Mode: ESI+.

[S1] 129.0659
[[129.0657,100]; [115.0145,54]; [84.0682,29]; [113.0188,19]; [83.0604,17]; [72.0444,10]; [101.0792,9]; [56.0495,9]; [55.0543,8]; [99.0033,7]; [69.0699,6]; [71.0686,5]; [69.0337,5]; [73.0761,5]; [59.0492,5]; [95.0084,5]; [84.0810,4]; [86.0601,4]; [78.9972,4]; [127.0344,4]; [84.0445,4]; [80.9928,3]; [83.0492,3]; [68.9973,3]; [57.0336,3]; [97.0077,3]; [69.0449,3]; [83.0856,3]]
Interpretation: The ion is C5H9N2O2+. The spectrum may be mixed. Observed at 8.4 min. Energy setting: 35.

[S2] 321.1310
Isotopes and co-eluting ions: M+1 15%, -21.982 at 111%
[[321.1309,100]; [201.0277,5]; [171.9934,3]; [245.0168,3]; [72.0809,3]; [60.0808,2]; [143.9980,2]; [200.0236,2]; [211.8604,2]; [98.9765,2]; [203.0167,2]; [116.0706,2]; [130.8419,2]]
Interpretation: The ion is C15H22NaO6+. This ion alone may not settle the call. Observed at 8.4 min. Energy setting: 35.

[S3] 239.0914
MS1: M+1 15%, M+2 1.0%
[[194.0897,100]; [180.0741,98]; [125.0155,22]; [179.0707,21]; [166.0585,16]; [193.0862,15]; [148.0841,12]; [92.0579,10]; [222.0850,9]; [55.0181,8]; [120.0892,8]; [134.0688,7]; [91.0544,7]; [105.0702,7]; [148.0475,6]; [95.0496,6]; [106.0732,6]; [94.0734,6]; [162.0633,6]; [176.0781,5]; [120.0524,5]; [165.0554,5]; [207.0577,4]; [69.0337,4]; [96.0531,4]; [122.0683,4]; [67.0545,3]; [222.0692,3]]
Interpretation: The ion is C12H15O5+. This scan alone may not settle the call. Much of the strong signal is not assigned to this ion. Observed at 8.6 min. Energy setting: 35.

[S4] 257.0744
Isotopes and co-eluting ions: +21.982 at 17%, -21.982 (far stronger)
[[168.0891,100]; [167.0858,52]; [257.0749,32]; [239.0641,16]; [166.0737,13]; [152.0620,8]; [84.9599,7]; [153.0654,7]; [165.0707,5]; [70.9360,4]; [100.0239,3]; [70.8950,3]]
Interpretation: [M+Na]+ of C8H14N2O6; best candidate, uncertain: Ethylenediaminetriacetic acid, O=C(O)CNCCN(CC(=O)O)CC(=O)O. This ion alone may not settle the call. Observed at 8.6 min. Energy setting: 35.
Fragment ions: 153.0654 C7H9N2O2+; 166.0737 C8H10N2O2+•; 239.0641 C8H12N2NaO5+ loss of H2O; 257.0749 C8H14N2NaO6+ (precursor)

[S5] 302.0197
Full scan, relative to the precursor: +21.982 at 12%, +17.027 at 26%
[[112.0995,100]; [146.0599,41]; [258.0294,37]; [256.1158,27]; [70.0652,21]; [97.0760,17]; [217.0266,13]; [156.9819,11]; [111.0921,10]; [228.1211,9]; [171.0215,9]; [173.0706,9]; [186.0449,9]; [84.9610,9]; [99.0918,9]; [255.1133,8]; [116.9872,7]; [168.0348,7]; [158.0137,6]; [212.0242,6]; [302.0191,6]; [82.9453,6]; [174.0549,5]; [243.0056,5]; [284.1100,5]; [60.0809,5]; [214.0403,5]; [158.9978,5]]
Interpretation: Probably not a sample metabolite as such: iron adduct ion, FeC9H14N2O6+. Observed at 8.7 min. Energy setting: 35.

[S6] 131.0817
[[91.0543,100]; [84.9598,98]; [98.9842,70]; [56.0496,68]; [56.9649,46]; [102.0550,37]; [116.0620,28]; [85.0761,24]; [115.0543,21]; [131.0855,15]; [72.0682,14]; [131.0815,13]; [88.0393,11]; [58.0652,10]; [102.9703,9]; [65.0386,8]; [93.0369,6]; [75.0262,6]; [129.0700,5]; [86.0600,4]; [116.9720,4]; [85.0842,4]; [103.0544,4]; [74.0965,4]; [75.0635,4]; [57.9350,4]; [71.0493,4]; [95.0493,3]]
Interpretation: Likely formula C5H10N2O2 ([M+H]+, ion C5H11N2O2+). Much of the strong signal is not assigned to this ion. The spectrum may be mixed. Observed at 8.8 min. Energy setting: 35.

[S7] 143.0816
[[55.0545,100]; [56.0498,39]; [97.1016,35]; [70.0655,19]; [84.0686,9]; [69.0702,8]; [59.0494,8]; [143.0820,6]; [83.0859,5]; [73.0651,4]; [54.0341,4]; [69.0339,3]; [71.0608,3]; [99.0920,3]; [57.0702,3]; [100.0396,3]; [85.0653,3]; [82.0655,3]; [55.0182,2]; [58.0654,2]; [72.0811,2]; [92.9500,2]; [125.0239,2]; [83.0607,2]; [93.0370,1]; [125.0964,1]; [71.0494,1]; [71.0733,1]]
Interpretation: Likely formula C6H10N2O2 ([M+H]+, ion C6H11N2O2+). The spectrum may be mixed. Observed at 8.8 min. Energy setting: 35.
Possible structures for C6H10N2O2 [M+H]+ (probability): 1,5,6,7,8,8a-hexahydro-[1,3]oxazolo[3,4-a]pyrazin-3-one, O=C1OCC2CNCCN12: 0.15; not listed: 0.85
Fragment ions: 55.0545 C4H7+ loss of C2H4N2O2; 56.0498 C3H6N+ loss of C3H5NO2; 59.0494 C3H7O+ loss of C3H4N2O; 69.0702 C5H9+ loss of CH2N2O2; 70.0655 C4H8N+ loss of C2H3NO2; 143.0820 C6H11N2O2+ (precursor)

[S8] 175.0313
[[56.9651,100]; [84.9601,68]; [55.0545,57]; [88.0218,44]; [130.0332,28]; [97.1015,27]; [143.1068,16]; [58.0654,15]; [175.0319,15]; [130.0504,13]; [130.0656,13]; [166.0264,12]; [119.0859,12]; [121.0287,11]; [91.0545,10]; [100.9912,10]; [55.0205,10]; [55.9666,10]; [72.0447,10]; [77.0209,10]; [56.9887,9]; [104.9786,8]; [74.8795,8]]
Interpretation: No confident match or formula. Observed at 8.8 min. Energy setting: 35.

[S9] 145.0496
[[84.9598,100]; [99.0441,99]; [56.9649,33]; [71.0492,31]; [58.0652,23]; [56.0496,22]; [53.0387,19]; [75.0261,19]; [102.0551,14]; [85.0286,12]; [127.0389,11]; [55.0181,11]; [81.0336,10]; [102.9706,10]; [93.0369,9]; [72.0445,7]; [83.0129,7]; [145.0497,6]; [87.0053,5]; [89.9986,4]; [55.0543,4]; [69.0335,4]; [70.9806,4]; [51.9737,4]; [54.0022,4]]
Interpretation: The ion is C6H9O4+. Much of the strong signal is not assigned to this ion. The spectrum may be mixed. Observed at 8.9 min. Energy setting: 35.

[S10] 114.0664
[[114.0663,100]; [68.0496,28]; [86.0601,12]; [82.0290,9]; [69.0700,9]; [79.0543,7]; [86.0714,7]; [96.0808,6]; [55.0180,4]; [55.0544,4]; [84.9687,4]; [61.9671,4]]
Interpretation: Likely formula C4H7N3O ([M+H]+, ion C4H8N3O+). The spectrum may be mixed. Observed at 8.9 min. Energy setting: 35.

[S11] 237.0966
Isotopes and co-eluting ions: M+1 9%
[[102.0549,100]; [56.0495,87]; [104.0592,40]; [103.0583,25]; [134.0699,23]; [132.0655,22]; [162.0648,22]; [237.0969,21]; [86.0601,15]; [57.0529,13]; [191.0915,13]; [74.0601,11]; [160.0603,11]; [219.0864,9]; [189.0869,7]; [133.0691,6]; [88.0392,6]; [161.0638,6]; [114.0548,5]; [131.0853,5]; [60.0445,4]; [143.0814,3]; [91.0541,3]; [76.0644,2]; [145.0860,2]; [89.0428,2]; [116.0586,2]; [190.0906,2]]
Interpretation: Mass differences fit CH2O2 to 191.0915, C2H5NO2 to 162.0648. Low-mass fragments fit 160.0603 C6H10NO4+, 132.0655 C5H10NO3+, 114.0548 C5H8NO2+, 102.0549 C4H8NO2+, 88.0392 C3H6NO2+, 86.0601 C4H8NO+, 74.0601 C3H8NO+, 56.0495 C3H6N+. Observed at 8.9 min. Energy setting: 35.

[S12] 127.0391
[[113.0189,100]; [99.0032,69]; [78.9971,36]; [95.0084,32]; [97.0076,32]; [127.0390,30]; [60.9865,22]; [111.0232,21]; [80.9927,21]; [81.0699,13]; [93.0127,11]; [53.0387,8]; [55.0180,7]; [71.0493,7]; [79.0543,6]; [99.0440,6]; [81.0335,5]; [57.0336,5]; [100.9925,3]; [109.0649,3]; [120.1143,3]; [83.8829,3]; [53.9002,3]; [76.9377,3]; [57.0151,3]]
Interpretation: Best ion formula, uncertain: C6H7O3+. Much of the strong signal is not assigned to this ion. The spectrum may be mixed. Observed at 8.9 min. Energy setting: 35.

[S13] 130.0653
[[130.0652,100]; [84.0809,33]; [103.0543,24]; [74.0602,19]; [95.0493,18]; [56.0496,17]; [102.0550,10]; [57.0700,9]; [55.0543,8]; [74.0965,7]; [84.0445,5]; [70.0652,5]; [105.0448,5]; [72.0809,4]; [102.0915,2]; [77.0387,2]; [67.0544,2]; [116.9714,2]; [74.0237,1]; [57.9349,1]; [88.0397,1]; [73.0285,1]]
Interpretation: Best ion formula, uncertain: C9H8N+. The call may need more than this one scan. The spectrum may be mixed. Observed at 9.1 min. Energy setting: 35.

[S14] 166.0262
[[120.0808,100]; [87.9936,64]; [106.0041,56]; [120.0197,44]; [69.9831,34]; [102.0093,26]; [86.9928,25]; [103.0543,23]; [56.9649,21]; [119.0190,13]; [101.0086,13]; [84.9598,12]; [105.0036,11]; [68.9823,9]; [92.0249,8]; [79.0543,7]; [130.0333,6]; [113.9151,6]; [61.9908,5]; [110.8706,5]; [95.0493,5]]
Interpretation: Best ion formula, uncertain: C6H9KNO2+. This ion alone may not settle the call. Much of the strong signal is not assigned to this ion. Observed at 9.1 min. Energy setting: 35.

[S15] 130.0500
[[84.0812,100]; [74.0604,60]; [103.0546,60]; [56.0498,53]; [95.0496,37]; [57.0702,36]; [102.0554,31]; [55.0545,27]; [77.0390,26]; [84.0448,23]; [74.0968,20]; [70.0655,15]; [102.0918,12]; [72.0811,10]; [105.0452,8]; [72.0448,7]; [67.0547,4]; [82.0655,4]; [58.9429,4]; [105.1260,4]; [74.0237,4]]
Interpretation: The ion is C5H8NO3+. The spectrum may be mixed. Observed at 9.1 min. Energy setting: 35.

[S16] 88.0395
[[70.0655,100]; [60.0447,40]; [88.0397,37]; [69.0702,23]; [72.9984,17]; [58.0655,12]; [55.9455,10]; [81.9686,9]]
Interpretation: Likely formula C3H5NO2 ([M+H]+, ion C3H6NO2+). The spectrum may be mixed. Observed at 9.1 min. Energy setting: 35.

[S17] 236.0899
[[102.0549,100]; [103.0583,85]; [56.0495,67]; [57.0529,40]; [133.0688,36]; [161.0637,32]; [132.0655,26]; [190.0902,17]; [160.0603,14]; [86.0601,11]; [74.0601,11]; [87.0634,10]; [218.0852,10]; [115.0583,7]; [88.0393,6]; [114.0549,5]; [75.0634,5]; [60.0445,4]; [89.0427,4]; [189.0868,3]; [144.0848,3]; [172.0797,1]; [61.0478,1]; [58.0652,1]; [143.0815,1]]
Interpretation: Low-mass fragments fit 160.0603 C6H10NO4+, 132.0655 C5H10NO3+, 114.0549 C5H8NO2+, 102.0549 C4H8NO2+, 88.0393 C3H6NO2+, 86.0601 C4H8NO+, 74.0601 C3H8NO+, 56.0495 C3H6N+. The spectrum may be mixed. Observed at 9.2 min. Energy setting: 35.

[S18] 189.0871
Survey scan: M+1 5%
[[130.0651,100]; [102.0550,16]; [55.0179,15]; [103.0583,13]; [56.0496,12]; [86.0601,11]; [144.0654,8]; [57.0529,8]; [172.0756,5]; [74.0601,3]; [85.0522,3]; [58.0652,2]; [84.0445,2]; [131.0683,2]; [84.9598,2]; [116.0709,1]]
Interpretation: The ion is C7H13N2O4+. This scan alone may not settle the call. Much of the strong signal is not assigned to this ion. Observed at 9.3 min. Energy setting: 35.

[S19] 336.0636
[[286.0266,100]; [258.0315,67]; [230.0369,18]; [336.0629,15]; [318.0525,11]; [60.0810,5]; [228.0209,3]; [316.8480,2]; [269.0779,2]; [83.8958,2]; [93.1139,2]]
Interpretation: Tentatively COC(=O)c1c(C)nc(CO)c(C(=O)O)c1-c1ccccc1Cl or a related isomer (C16H14ClNO5, [M+H]+). Observed at 9.3 min. Energy setting: 35.
Possible structures for C16H14ClNO5 [M+H]+ (probability): COC(=O)c1c(C)nc(CO)c(C(=O)O)c1-c1ccccc1Cl: 0.41; not listed: 0.59
Fragment ions: 230.0369 C13H9ClNO+; 258.0315 C14H9ClNO2+ loss of C2H6O3; 286.0266 C15H9ClNO3+ loss of CH6O2; 318.0525 C16H13ClNO4+ loss of H2O; 336.0629 C16H15ClNO5+ (precursor)

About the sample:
MS platform: Thermo Orbitrap ID-X tribrid
Run type: pooled QC
Run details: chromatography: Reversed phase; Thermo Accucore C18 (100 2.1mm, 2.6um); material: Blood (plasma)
Title: Metabolomics of COVID patients
Accession: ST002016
